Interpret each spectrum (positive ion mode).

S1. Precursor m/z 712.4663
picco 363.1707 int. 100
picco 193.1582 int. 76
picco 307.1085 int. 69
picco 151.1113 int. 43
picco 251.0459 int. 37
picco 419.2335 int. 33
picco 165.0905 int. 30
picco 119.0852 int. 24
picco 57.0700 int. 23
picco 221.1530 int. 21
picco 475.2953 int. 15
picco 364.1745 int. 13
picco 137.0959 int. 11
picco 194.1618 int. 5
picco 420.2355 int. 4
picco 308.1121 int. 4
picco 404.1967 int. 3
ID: By mass alone: 151.1113 C10H15O+, 137.0959 C9H13O+, 119.0852 C9H11+, 57.0700 C4H9+. RT = 620 s

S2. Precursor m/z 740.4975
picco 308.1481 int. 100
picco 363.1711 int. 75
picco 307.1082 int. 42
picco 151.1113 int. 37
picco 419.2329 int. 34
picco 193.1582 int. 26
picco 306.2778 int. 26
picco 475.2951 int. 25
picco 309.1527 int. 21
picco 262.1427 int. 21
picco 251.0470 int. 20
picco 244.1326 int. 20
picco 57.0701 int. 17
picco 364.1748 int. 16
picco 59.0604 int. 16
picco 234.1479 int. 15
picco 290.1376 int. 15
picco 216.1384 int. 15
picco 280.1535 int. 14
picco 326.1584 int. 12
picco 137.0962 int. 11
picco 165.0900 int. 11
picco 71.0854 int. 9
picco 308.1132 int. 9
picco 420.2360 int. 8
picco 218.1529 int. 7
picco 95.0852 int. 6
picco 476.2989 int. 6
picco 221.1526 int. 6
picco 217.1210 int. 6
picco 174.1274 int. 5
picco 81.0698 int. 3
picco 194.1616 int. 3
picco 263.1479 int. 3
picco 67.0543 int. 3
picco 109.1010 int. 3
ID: By mass alone: 174.1274 C12H16N+, 151.1113 C10H15O+, 137.0962 C9H13O+, 95.0852 C7H11+, 71.0854 C5H11+, 59.0604 C2H7N2+, 57.0701 C4H9+. RT = 622 s

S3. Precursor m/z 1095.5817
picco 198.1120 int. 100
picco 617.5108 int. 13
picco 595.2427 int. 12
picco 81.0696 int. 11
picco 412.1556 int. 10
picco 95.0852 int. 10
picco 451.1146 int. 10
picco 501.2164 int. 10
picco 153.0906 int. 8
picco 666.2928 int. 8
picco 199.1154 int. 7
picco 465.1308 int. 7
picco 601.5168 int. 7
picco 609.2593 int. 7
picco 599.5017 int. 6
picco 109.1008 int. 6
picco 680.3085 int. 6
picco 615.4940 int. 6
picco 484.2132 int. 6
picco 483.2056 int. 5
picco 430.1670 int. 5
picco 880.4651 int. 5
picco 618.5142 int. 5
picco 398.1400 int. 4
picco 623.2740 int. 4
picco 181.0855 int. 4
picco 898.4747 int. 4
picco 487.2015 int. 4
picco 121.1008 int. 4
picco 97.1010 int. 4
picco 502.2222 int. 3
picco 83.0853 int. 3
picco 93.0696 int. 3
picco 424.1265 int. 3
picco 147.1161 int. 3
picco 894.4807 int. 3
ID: By mass alone: 109.1008 C8H13+, 95.0852 C7H11+, 81.0696 C6H9+. RT = 622 s

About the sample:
Species: Alternaria
Mass spectrometer: Q Exactive
Study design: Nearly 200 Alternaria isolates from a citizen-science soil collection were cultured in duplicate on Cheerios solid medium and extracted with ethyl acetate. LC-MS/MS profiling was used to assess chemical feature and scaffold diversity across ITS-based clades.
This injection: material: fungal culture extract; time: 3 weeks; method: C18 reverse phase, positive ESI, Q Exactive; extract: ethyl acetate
Title: Chemical and Genetic Fungal Diversity
Accession: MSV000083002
